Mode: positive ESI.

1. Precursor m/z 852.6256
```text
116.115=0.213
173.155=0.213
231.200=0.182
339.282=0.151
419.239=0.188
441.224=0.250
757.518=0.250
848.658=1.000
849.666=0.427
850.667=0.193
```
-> Tentative composition C50H87NNaO8+. This ion alone may not settle the call. RT 460 s.

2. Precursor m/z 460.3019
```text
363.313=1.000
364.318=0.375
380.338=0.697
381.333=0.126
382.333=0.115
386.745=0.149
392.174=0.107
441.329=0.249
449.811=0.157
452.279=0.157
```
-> Tentative composition C20H47NO8P+. This ion alone may not settle the call. RT 381 s.

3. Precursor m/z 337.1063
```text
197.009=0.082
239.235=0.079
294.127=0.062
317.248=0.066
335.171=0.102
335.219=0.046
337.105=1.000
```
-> Tentative composition C18H18NaO5+. This ion alone may not settle the call. RT 86 s.

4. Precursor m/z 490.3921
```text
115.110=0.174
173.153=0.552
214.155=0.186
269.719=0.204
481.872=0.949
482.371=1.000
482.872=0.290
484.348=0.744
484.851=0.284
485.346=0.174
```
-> Tentative composition C30H52NO4+. A better scan would help confirm this. Much of the strong signal is not assigned to this ion. RT 482 s.

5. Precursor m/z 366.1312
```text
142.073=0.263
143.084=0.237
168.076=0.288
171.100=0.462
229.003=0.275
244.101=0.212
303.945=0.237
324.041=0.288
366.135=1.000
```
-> Tentative composition C19H21NNaO5+. This ion alone may not settle the call. RT 111 s.

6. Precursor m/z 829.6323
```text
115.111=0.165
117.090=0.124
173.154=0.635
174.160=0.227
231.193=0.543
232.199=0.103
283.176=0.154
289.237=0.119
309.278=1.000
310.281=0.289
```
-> Likely formula C43H88O14 ([M+H]+, ion C43H89O14+). A better scan would help confirm this. RT 457 s.
Candidates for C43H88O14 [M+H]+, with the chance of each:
CCCCOC(C)COC(C)COC(C)COC(C)COC(C)COC(C)COC(C)COC(C)COC(C)COC(C)COC(C)COC(C)COC(C)CO 0.13
CCCCOCC(C)OCC(C)OCC(C)OCC(C)OCC(C)OCC(C)OCC(C)OCC(C)OCC(C)OCC(C)OCC(C)OCC(C)OCC(C)O (in silico) 0.06
CCCCOCCCOCCCOCCCOCCCOCCCOCCCOCCCOCCCOCCCOCCCOCCCOCCCOCCCO 0.04
something else 0.77
Assigned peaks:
309.278 = C20H37O2+
289.237 = C16H33O4+
283.176 = C12H27O7+
231.193 = C13H27O3+
173.154 = C10H21O2+
117.090 = C6H13O2+
115.111 = C7H15O+

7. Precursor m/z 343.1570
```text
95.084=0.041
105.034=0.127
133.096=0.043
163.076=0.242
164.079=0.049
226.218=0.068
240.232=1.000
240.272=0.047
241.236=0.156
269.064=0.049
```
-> Tentative composition C20H23O5+. Much of the strong signal is not assigned to this ion. RT 277 s.

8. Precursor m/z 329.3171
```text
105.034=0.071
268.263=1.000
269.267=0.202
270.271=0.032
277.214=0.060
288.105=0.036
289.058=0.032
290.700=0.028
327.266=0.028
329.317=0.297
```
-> Likely formula C19H40N2O2 ([M+H]+, ion C19H41N2O2+). A better scan would help confirm this. RT 310 s.
Candidates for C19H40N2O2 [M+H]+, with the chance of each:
N,N-dimethyl-3-(tetradecanoylamino)propan-1-amine oxide, CCCCCCCCCCCCCC(=O)NCCC[N+](C)(C)[O-] 0.39
something else 0.61
Assigned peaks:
329.317 = C19H41N2O2+ (precursor)
268.263 = C17H34NO+ loss of C2H7NO

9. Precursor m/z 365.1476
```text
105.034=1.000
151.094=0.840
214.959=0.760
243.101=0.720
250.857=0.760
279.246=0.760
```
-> Tentative composition C19H22N2NaO4+. This ion alone may not settle the call. RT 573 s.
Assigned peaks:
243.101 = C15H15O3+ loss of C4H7N2NaO
151.094 = C6H15O4+
105.034 = C7H5O+

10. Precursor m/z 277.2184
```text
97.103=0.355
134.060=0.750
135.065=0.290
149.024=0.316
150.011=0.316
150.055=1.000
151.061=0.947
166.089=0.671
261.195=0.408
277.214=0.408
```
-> Tentative composition C18H29O2+. A better scan would help confirm this. Much of the strong signal is not assigned to this ion. RT 429 s.

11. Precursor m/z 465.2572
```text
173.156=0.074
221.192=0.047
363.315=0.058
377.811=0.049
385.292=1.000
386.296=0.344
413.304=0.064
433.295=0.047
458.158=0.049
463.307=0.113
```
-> [M+Na]+ of C20H43O8P; a weak lead is CCCCCCCCCCCCOCCOCCOCCOCCOP(=O)(O)O or something close to it. This ion alone may not settle the call. RT 381 s.
Assigned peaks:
385.292 = C20H42NaO5+ loss of HPO3

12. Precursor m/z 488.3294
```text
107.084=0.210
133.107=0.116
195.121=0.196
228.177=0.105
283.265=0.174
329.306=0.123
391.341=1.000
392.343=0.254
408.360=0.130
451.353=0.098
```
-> Likely formula C22H46O8S ([M+NH4]+, ion C22H50NO8S+). A better scan would help confirm this. RT 442 s.
Candidates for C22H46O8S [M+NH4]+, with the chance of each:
CCCCCCCCCCCCCCOCCOCCOCCOCCOS(=O)(=O)O 0.39
something else 0.61
Assigned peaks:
391.341 = C22H47O5+ loss of H3NO3S
329.306 = C20H41O3+ loss of C2H9NO5S
228.177 = C13H26NS+
107.084 = C8H11+

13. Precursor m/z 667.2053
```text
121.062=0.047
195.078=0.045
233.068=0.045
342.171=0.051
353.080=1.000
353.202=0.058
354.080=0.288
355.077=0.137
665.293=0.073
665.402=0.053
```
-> Tentative composition C32H36NaO14+. A better scan would help confirm this. RT 322 s.
Assigned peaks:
121.062 = C6H10NaO+

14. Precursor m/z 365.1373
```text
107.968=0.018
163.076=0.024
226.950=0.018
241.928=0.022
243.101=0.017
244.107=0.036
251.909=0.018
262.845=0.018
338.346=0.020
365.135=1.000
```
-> The ion is C20H22NaO5+. This ion alone may not settle the call. RT 514 s.

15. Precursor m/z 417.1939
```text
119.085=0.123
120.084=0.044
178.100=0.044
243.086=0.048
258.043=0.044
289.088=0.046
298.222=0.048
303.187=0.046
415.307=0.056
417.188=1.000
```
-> Tentative composition C23H29O7+. A better scan would help confirm this. RT 314 s.

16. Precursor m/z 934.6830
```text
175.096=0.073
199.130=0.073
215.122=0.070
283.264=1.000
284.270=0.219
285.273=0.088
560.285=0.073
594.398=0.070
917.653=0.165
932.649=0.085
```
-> Tentative composition C50H97NO12P+. A better scan would help confirm this. RT 446 s.
Candidates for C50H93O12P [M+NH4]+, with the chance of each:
CCCCCCCC=CCCCCCCCCCCC=CCCCCC(=O)OC(COC(=O)CCCCC=CCCCCCCCCC)COP(=O)(O)OC(CO)C(O)C(O)CO 0.09
CCCCCCCC=CCCCCCCCCCCC=CCCCCC(=O)OCC(COP(=O)(O)OC(CO)C(O)C(O)CO)OC(=O)CCCCC=CCCCCCCCCC 0.04
something else 0.87
Assigned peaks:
917.653 = C50H94O12P+ loss of NH3
560.285 = C23H47NO12P+
283.264 = C18H35O2+
199.130 = C11H19O3+
175.096 = C8H15O4+

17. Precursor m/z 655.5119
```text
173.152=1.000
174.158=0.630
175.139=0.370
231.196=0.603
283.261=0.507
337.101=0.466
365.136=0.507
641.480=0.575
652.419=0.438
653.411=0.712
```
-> Tentative composition C36H72NaO8+. A better scan would help confirm this. Much of the strong signal is not assigned to this ion. RT 415 s.

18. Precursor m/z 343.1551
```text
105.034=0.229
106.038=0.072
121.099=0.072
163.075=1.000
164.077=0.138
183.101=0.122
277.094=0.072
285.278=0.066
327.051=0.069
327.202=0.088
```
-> [M+H]+ of C20H22O5; best candidate, uncertain: Di(propylene glycol) dibenzoate, CC(COCC(C)OC(=O)c1ccccc1)OC(=O)c1ccccc1. A better scan would help confirm this. RT 87 s.
Candidates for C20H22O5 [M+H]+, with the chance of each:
Di(propylene glycol) dibenzoate, CC(COCC(C)OC(=O)c1ccccc1)OC(=O)c1ccccc1 0.52
2-(2-benzoyloxypropoxy)propyl benzoate, CC(COC(=O)c1ccccc1)OCC(C)OC(=O)c1ccccc1 0.16
3-(3-benzoyloxypropoxy)propyl benzoate, O=C(OCCCOCCCOC(=O)c1ccccc1)c1ccccc1 0.05
2-(1-benzoyloxypropan-2-yloxy)propyl benzoate, CC(COC(=O)c1ccccc1)OC(C)COC(=O)c1ccccc1 0.05
something else 0.22
Assigned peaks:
183.101 = C10H15O3+ loss of C10H8O2
163.075 = C10H11O2+ loss of C10H12O3
121.099 = C9H13+
105.034 = C7H5O+

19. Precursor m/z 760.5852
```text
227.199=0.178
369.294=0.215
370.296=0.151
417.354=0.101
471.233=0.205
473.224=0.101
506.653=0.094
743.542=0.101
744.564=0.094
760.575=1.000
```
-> Tentative composition C42H83NO8P+. RT 434 s.
Assigned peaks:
760.575 = C42H83NO8P+ (precursor)
417.354 = C24H49O5+
370.296 = C21H40NO4+
227.199 = C14H27O2+

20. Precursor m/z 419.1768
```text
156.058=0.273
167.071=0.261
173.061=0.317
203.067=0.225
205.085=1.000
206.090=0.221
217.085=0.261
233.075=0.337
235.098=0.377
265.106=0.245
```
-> Reads as metal adduct ion. RT 182 s.

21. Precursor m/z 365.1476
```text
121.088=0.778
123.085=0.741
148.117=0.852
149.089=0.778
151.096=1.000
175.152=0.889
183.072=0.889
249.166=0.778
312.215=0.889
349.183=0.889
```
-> Tentative composition C19H22N2NaO4+. This ion alone may not settle the call. RT 267 s.

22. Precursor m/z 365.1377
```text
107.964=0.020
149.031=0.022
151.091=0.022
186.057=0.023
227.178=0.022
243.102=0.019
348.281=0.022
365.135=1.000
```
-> Tentative composition C20H22NaO5+. A better scan would help confirm this. RT 554 s.

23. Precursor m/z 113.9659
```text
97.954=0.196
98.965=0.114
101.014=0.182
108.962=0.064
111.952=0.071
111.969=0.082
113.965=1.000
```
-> Reads as inorganic or metal-containing ion. A better scan would help confirm this. RT 596 s.

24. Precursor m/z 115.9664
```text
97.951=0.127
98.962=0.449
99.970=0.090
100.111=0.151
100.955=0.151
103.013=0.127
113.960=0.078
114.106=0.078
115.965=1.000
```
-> Reads as inorganic or metal-containing ion. RT 595 s.

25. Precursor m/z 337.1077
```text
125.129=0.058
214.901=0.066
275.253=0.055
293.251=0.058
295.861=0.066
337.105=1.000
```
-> Tentative composition C18H18NaO5+. This ion alone may not settle the call. RT 463 s.

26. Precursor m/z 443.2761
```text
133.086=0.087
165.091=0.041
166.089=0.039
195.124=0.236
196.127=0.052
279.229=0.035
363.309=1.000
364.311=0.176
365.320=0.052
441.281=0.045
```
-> [M+H]+ of C20H43O8P; a weak lead is CCCCCCCCCCCCOCCOCCOCCOCCOP(=O)(O)O or something close to it. Likely class: Organic phosphoric acids and derivatives. RT 378 s.
Candidates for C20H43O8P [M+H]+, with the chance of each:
CCCCCCCCCCCCOCCOCCOCCOCCOP(=O)(O)O 0.63
something else 0.37
Assigned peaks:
363.309 = C20H43O5+ loss of HPO3
195.124 = C8H19O5+
165.091 = C10H13O2+
133.086 = C6H13O3+

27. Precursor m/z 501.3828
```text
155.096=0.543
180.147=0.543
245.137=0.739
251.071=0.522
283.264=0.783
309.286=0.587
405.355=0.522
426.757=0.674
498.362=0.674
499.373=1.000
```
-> Tentative composition C32H51O4+. What was isolated is the M+2 isotope of that ion. RT 448 s.

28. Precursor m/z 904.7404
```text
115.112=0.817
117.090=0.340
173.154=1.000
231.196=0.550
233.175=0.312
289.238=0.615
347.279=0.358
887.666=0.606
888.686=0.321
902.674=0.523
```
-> Tentative composition C58H98NO6+. RT 475 s.
Assigned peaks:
347.279 = C19H39O5+
289.238 = C16H33O4+
233.175 = C12H25O4+
231.196 = C13H27O3+
173.154 = C10H21O2+
117.090 = C6H13O2+
115.112 = C7H15O+

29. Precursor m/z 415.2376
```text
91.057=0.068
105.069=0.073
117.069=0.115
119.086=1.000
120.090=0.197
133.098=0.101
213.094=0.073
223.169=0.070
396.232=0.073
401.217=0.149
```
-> Tentative composition C27H31N2O2+. A better scan would help confirm this. RT 311 s.
Assigned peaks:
401.217 = C26H29N2O2+ loss of CH2
223.169 = C14H23O2+ loss of C13H8N2
119.086 = C9H11+
117.069 = C9H9+
105.069 = C8H9+

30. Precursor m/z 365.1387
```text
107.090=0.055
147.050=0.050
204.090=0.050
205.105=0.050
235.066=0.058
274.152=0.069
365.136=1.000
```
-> [M+Na]+ of C20H22O5; a weak lead is Di(propylene glycol) dibenzoate, CC(COCC(C)OC(=O)c1ccccc1)OC(=O)c1ccccc1 or something close to it. This ion alone may not settle the call. RT 84 s.
Assigned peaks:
365.136 = C20H22NaO5+ (precursor)
205.105 = C9H17O5+ loss of C11H5Na

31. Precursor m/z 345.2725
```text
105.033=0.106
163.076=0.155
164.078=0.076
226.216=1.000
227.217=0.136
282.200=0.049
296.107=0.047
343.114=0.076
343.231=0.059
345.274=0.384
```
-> [M+H]+ of C18H36N2O4; a weak lead is CCCCCCCCCCCC(=O)NCCN(CCO)CC(=O)O or something close to it. A better scan would help confirm this. RT 270 s.
Candidates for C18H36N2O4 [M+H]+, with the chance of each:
CCCCCCCCCCCC(=O)NCCN(CCO)CC(=O)O 0.65
something else 0.35
Assigned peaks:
345.274 = C18H37N2O4+ (precursor)
226.216 = C14H28NO+ loss of C4H9NO3
105.033 = C7H5O+

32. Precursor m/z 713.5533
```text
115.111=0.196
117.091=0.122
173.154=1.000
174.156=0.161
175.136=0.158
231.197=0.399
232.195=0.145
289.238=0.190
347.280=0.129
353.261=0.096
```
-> Tentative composition C36H77N2O11+. This ion alone may not settle the call. RT 431 s.
Assigned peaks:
289.238 = C16H33O4+
173.154 = C10H21O2+
117.091 = C6H13O2+
115.111 = C7H15O+

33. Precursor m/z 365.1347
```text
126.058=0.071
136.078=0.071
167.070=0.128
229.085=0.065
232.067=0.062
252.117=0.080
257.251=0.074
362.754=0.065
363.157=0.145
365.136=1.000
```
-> The ion is C20H22NaO5+. This ion alone may not settle the call. RT 135 s.

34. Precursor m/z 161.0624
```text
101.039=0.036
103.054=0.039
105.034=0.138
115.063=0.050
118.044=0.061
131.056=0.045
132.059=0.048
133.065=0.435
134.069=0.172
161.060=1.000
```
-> Likely formula C10H8O2 ([M+H]+, ion C10H9O2+). RT 430 s.
Candidates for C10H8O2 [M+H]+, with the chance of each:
4-Methylcoumarin, Cc1cc(=O)oc2ccccc12 0.27
6-methylcyclopenta[c]pyran-7-carbaldehyde, Cc1cc2ccocc-2c1C=O 0.04
something else 0.69
Assigned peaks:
161.060 = C10H9O2+ (precursor)
133.065 = C9H9O+ loss of CO
105.034 = C7H5O+ loss of C3H4O
103.054 = C8H7+ loss of C2H2O2
101.039 = C8H5+ loss of C2H4O2

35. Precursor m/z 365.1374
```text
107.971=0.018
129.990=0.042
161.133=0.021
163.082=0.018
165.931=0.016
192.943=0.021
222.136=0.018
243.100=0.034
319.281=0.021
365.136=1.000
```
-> Tentative composition C20H22NaO5+. This ion alone may not settle the call. RT 585 s.

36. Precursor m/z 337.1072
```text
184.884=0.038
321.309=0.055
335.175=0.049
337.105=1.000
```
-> Tentative composition C20H17O5+. RT 534 s.

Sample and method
Sample origin: Homo sapiens
MS platform: maXis
Study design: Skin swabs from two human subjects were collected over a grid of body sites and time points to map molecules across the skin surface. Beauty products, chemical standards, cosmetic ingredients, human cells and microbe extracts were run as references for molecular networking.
Material: skin swab
Dataset: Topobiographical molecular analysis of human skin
